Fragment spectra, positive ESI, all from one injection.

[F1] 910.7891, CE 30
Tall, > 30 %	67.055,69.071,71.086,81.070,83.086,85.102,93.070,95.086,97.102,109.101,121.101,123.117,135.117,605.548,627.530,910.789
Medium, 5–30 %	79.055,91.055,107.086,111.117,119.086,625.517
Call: Ion formula probably C57H106NaO6+. The spectrum may be mixed. Retention 21.1 min.

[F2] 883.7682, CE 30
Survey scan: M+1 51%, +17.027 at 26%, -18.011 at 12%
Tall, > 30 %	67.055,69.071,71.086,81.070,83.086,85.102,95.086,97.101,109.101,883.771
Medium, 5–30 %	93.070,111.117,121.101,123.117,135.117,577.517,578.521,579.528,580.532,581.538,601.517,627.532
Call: Ion C55H104NaO6+, likely [M+Na]+ of C55H104O6; structure open. Likely class: Glycerolipids. Retention 21.0 min.
Annotated peaks: m/z 67.055 C5H7+; m/z 69.071 C5H9+; m/z 71.086 C5H11+; m/z 81.070 C6H9+; m/z 83.086 C6H11+; m/z 85.102 C6H13+; m/z 93.070 C7H9+; m/z 95.086 C7H11+; m/z 97.101 C7H13+; m/z 109.101 C8H13+; m/z 111.117 C8H15+; m/z 121.101 C9H13+; m/z 135.117 C10H15+; m/z 577.517 C35H70NaO4+; m/z 601.517 C37H70NaO4+; m/z 627.532 C39H72NaO4+; m/z 883.771 precursor

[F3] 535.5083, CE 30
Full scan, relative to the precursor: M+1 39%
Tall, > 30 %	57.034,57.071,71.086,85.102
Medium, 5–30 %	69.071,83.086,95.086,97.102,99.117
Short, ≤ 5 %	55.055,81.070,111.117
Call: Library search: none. No confident formula. Small ions: 99.117 C7H15+, 97.102 C7H13+, 95.086 C7H11+, 85.102 C6H13+, 83.086 C6H11+, 71.086 C5H11+, 69.071 C5H9+. Retention 21.1 min.

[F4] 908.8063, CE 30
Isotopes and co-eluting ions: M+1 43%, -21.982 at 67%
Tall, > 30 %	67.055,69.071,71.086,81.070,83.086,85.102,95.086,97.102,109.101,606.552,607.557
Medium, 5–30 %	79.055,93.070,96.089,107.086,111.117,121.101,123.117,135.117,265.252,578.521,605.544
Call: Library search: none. No confident formula. Small ions: 135.117 C10H15+, 121.101 C9H13+, 111.117 C8H15+, 109.101 C8H13+, 107.086 C8H11+, 97.102 C7H13+, 95.086 C7H11+, 93.070 C7H9+, 85.102 C6H13+, 83.086 C6H11+, 81.070 C6H9+, 79.055 C6H7+, 71.086 C5H11+, 69.071 C5H9+, 67.055 C5H7+. Retention 21.0 min.

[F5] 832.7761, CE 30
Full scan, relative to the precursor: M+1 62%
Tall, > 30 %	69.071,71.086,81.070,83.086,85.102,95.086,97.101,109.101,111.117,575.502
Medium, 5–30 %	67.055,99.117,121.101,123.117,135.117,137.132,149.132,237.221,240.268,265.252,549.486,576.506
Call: Ion C53H102NO5+, likely [M+NH4]+ of C53H98O5; structure open. Likely class: Glycerolipids. Retention 21.0 min.
Annotated peaks: m/z 67.055 C5H7+; m/z 69.071 C5H9+; m/z 71.086 C5H11+; m/z 81.070 C6H9+; m/z 83.086 C6H11+; m/z 85.102 C6H13+; m/z 95.086 C7H11+; m/z 97.101 C7H13+; m/z 99.117 C7H15+; m/z 109.101 C8H13+; m/z 111.117 C8H15+; m/z 121.101 C9H13+; m/z 135.117 C10H15+; m/z 137.132 C10H17+; m/z 149.132 C11H17+; m/z 237.221 C16H29O+; m/z 575.502 C37H67O4+

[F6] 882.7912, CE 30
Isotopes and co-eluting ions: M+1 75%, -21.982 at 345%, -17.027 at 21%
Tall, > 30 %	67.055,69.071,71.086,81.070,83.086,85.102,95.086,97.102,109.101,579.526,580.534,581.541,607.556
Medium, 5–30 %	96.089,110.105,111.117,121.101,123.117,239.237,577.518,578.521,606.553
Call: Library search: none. No confident formula. Small ions: 121.101 C9H13+, 111.117 C8H15+, 109.101 C8H13+, 97.102 C7H13+, 95.086 C7H11+, 85.102 C6H13+, 83.086 C6H11+, 81.070 C6H9+, 71.086 C5H11+, 69.071 C5H9+, 67.055 C5H7+. Retention 21.0 min.

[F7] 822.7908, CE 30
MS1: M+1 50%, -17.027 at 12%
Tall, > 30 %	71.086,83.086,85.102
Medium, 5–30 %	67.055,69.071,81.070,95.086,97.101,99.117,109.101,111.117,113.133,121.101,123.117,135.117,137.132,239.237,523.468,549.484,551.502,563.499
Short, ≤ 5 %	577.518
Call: Ion formula probably C52H104NO5+. Retention 21.0 min.
Annotated peaks: m/z 67.055 C5H7+; m/z 69.071 C5H9+; m/z 71.086 C5H11+; m/z 81.070 C6H9+; m/z 83.086 C6H11+; m/z 85.102 C6H13+; m/z 95.086 C7H11+; m/z 97.101 C7H13+; m/z 99.117 C7H15+; m/z 109.101 C8H13+; m/z 111.117 C8H15+; m/z 113.133 C8H17+; m/z 121.101 C9H13+; m/z 135.117 C10H15+; m/z 137.132 C10H17+; m/z 239.237 C16H31O+

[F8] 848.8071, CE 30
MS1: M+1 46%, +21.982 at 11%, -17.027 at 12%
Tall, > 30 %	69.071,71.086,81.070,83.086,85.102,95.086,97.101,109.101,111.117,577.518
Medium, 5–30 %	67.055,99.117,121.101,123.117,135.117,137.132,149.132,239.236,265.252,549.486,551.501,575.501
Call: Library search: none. No confident formula. Small ions: 149.132 C11H17+, 137.132 C10H17+, 135.117 C10H15+, 121.101 C9H13+, 111.117 C8H15+, 109.101 C8H13+, 99.117 C7H15+, 97.101 C7H13+, 95.086 C7H11+, 85.102 C6H13+, 83.086 C6H11+, 81.070 C6H9+, 71.086 C5H11+, 69.071 C5H9+, 67.055 C5H7+. Retention 21.1 min.

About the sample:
Organism: Cricetulus griseus
MS platform: Thermo Q Exactive Orbitrap
Material: Golgi membrane from CHO cells
Extract: acidified chloroform/methanol (1:2)
Run details: chromatography: Reversed phase; ACQUITY BEH C8 column (2.1 × 100 mm, 1.7 µm); Golgi membrane sample
Project: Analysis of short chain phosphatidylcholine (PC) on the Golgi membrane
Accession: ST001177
